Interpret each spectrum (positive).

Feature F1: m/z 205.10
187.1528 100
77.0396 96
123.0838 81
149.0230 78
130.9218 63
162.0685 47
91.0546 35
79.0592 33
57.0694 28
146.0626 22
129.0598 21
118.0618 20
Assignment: By mass alone: 91.0546 C7H7+. Possible markers: 91.0546 (benzyl or tropylium). No formula scored well. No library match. The spectrum may be mixed. Elutes at 753 s.

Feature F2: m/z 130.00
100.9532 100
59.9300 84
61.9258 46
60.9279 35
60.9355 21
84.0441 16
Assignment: Reads as inorganic or metal-containing ion. Estimated probability 0.80. Elutes at 753 s.

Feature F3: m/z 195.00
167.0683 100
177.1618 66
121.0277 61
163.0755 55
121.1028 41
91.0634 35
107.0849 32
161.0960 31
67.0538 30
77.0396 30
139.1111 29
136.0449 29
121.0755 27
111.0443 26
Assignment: No formula scored well. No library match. Elutes at 753 s.

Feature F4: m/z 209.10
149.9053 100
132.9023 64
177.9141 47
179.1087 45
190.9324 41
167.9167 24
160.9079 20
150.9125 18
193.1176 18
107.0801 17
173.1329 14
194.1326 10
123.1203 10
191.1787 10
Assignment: Reads as inorganic or metal-containing ion. Estimated probability 0.80. Elutes at 753 s.

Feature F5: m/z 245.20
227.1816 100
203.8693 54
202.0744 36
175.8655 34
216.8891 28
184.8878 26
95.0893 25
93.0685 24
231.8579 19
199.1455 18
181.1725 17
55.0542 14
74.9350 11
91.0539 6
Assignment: By mass alone: 91.0539 C7H7+, 55.0542 C4H7+. No formula scored well. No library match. Elutes at 753 s.

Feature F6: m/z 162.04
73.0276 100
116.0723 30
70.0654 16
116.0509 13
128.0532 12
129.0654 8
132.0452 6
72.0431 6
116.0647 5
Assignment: No formula scored well. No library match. Elutes at 754 s.

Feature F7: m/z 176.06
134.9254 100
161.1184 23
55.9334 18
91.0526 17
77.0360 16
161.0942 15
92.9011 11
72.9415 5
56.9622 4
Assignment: Reads as inorganic or metal-containing ion. This scan alone may not settle the call. Estimated probability 0.78. Elutes at 754 s.

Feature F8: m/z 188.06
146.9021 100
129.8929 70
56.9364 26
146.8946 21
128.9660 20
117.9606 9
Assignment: Reads as inorganic or metal-containing ion. Estimated probability 0.80. Elutes at 754 s.

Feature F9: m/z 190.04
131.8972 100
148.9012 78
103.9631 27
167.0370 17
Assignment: Reads as inorganic or metal-containing ion. This scan alone may not settle the call. Estimated probability 0.78. Elutes at 754 s.

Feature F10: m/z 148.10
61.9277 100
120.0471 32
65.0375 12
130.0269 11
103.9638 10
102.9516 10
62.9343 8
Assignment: Reads as inorganic or metal-containing ion. This scan alone may not settle the call. Estimated probability 0.78. Elutes at 754 s.

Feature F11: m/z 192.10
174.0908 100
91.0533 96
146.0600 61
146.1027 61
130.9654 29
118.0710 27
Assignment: Reads as inorganic or metal-containing ion. This scan alone may not settle the call. Estimated probability 0.78. Elutes at 755 s.

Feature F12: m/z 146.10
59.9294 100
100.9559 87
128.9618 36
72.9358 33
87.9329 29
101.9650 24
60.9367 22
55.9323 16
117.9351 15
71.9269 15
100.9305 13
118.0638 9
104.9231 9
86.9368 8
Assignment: Reads as inorganic or metal-containing ion. Estimated probability 0.80. Elutes at 755 s.

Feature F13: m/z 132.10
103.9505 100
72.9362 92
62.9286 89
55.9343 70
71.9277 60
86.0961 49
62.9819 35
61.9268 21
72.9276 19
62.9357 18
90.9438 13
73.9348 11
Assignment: By mass alone: 86.0961 C5H12N+. Possible markers: 86.0961 (leucine or isoleucine immonium). No formula scored well. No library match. Elutes at 755 s.

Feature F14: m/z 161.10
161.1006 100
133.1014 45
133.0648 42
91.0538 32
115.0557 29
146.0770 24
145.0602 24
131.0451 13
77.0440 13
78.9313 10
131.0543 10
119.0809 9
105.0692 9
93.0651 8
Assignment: Reads as inorganic or metal-containing ion. This scan alone may not settle the call. Estimated probability 0.78. Elutes at 755 s.

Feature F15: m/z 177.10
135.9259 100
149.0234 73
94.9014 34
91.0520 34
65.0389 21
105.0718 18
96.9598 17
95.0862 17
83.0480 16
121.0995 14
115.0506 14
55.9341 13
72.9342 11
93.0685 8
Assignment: Reads as inorganic or metal-containing ion. This scan alone may not settle the call. Estimated probability 0.78. Elutes at 755 s.

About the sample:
Sample origin: Mus musculus
MS platform: ABI Sciex 5600 TripleTOF
Run details: treatment: none (chow diet); material: serum; genotype: Ahr heterozygous (Ahr+/-); chromatography: Reversed phase; ACQUITY UPLC BEH C18 (100 x 2.1mm,1.7um)
Dataset: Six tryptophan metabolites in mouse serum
